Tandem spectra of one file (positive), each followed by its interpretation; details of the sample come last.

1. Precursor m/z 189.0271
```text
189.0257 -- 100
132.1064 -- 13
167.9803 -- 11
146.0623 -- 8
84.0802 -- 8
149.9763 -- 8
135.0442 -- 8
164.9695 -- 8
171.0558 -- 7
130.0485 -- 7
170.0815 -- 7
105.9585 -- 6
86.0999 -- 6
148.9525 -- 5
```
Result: Best ion formula, uncertain: C7H6N2NaO3+. Another ion of the same compound would help confirm this. Observed at 63 s.

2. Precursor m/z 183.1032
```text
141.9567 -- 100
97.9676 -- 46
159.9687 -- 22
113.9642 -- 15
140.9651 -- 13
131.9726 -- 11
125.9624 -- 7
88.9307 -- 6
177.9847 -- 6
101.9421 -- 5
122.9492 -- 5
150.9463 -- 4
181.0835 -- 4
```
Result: Reads as inorganic or metal-containing ion. Observed at 85 s.

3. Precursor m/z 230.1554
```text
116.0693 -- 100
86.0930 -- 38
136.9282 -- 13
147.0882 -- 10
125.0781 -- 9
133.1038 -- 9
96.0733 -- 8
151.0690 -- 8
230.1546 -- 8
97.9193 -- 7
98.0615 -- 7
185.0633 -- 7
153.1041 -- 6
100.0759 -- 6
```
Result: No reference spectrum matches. Formula: undetermined. Fragments with one fitting formula: 100.0759 C5H10NO+. Observed at 116 s.

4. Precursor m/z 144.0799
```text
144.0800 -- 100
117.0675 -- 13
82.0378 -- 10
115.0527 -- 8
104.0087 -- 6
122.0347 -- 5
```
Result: Best ion formula, uncertain: C10H10N+. A better scan would help confirm this. Observed at 121 s.

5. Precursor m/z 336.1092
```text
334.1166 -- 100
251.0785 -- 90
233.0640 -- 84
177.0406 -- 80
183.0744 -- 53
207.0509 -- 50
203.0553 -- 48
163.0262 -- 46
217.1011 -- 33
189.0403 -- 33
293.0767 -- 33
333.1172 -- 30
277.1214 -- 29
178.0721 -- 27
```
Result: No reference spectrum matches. Formula: undetermined. Observed at 129 s.

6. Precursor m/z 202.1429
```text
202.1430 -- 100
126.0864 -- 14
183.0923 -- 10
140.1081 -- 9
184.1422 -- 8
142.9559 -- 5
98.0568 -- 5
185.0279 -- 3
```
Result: Best ion formula, uncertain: C10H20NO3+. A better scan would help confirm this. Observed at 146 s.

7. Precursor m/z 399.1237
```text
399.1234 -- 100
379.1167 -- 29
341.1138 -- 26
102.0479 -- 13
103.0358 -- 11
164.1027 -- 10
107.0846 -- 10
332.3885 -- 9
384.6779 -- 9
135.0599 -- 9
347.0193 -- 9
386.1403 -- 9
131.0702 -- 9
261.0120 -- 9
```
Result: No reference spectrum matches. Formula: undetermined. Losses from the precursor: HF to 379.1167. Fragments with one fitting formula: 107.0846 C8H11+. Observed at 146 s.

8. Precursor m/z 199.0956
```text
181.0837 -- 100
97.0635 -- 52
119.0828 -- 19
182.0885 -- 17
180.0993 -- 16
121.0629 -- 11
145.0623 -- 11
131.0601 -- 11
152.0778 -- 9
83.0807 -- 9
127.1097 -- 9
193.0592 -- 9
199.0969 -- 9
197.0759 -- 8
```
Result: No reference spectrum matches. Formula: undetermined. Losses from the precursor: H2O to 181.0837. Fragments with one fitting formula: 131.0601 C8H7N2+. Observed at 150 s.

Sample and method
Organism: Homo sapiens
MS platform: maXis
Study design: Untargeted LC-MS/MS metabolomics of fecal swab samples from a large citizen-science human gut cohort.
Material: feces
Extract: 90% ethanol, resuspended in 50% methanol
Clinical group: unhealthy (not otherwise specified)
Project: AmericanGut3K dataset
MassIVE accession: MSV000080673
